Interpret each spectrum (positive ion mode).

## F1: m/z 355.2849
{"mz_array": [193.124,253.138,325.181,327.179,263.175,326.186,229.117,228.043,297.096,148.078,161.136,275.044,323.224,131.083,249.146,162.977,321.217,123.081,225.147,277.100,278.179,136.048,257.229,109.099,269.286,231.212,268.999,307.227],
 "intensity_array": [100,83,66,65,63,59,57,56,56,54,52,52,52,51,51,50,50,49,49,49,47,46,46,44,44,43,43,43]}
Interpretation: Tentative composition C21H39O4+. RT 5.0 min.

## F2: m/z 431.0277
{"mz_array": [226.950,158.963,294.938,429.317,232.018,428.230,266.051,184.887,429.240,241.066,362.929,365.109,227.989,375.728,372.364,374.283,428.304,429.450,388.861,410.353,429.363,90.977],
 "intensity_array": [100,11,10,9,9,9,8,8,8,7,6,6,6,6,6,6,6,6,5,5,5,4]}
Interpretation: Likely inorganic or metal-containing ion. RT 10.6 min.

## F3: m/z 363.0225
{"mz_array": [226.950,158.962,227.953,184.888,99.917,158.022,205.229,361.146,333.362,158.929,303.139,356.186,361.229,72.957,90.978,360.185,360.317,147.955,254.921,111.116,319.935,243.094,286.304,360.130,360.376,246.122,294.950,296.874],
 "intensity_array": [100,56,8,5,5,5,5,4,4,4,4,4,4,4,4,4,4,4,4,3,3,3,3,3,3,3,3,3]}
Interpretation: Likely inorganic or metal-containing ion. RT 10.8 min.

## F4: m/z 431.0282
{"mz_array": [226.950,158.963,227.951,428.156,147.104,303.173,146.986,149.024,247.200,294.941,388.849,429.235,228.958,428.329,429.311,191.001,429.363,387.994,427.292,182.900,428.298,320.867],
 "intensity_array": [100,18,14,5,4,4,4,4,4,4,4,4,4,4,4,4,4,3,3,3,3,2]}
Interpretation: Likely inorganic or metal-containing ion. RT 11.1 min.

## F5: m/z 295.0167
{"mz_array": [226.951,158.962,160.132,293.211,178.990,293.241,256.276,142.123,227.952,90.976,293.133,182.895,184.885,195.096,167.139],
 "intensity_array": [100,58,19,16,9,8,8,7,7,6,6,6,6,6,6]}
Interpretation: Likely inorganic or metal-containing ion. RT 11.1 min.

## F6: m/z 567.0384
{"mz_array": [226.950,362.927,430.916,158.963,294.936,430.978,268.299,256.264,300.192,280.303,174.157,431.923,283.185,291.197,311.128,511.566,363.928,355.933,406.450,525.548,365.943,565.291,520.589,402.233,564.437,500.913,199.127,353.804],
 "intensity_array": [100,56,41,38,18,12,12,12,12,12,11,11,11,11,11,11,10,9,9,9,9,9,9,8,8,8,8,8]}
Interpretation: Likely inorganic or metal-containing ion. This scan alone may not settle the call. RT 11.3 min.

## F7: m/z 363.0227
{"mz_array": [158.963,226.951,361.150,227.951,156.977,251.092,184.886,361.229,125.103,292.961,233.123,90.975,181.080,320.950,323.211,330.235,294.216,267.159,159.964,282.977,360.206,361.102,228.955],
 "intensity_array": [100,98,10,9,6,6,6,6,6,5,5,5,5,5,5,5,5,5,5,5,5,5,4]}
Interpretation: Likely inorganic or metal-containing ion. RT 11.3 min.

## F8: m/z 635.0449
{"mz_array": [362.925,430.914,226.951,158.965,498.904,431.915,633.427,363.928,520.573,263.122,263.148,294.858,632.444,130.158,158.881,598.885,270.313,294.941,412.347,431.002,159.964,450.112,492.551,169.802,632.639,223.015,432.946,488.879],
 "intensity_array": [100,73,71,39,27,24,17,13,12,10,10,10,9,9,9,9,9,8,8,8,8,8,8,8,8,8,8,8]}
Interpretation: Likely inorganic or metal-containing ion. RT 11.5 min.

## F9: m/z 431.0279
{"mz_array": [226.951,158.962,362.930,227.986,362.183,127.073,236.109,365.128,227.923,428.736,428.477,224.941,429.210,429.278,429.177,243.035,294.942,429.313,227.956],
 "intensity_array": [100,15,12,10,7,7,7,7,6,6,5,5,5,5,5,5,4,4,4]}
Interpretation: Likely inorganic or metal-containing ion. RT 11.6 min.

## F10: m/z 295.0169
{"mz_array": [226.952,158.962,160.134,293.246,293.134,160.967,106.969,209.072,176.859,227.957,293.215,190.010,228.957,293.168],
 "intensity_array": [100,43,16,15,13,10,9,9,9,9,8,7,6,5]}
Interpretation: Likely inorganic or metal-containing ion. RT 11.7 min.

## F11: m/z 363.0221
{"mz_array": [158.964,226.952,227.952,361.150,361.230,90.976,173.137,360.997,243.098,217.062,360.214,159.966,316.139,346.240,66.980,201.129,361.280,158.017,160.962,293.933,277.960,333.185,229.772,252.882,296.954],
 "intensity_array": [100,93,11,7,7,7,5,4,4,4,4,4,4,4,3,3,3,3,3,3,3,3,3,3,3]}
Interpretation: Likely inorganic or metal-containing ion. RT 11.8 min.

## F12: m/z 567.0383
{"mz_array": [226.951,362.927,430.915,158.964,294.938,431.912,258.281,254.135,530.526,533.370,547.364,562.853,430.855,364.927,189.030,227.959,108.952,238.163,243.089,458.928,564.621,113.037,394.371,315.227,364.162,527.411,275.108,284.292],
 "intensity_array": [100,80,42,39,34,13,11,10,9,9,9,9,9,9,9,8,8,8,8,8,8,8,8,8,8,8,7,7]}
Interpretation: Likely inorganic or metal-containing ion. This scan alone may not settle the call. RT 11.8 min.

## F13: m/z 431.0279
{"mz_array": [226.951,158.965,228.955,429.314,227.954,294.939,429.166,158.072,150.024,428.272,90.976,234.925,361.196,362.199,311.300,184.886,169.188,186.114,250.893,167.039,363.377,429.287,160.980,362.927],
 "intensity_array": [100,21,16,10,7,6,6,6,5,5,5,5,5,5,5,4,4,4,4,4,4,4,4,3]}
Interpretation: Likely inorganic or metal-containing ion. RT 12.1 min.

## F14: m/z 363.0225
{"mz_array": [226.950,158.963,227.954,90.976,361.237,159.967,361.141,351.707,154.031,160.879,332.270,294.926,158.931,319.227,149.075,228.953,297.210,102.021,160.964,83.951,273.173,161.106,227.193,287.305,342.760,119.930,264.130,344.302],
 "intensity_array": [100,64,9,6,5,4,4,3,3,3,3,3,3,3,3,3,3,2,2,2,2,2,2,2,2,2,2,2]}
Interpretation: Likely inorganic or metal-containing ion. RT 12.3 min.

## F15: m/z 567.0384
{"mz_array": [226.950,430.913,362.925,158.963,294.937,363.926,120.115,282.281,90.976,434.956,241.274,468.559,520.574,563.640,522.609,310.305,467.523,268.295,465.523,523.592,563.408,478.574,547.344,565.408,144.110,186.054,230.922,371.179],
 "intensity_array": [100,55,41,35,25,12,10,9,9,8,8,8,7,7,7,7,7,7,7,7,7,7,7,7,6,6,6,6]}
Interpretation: Likely inorganic or metal-containing ion. This scan alone may not settle the call. RT 12.3 min.

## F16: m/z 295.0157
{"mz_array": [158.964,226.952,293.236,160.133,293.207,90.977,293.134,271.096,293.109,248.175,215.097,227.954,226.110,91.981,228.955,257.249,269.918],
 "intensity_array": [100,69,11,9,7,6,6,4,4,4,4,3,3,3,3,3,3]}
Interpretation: Likely inorganic or metal-containing ion. RT 12.5 min.

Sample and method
Species: Cyanobacteria
MS platform: maXis
Preparation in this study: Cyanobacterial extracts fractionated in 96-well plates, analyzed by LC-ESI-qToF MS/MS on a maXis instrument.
Run details: method: LC-ESI-qToF MS/MS, maXis
Project: Cyanobacteria
